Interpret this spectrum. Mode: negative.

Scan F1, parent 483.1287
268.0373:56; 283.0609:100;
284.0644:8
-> Tentative composition C25H23O10-.
Assigned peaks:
- 268.0373 C15H8O5-•
- 283.0609 C16H11O5-
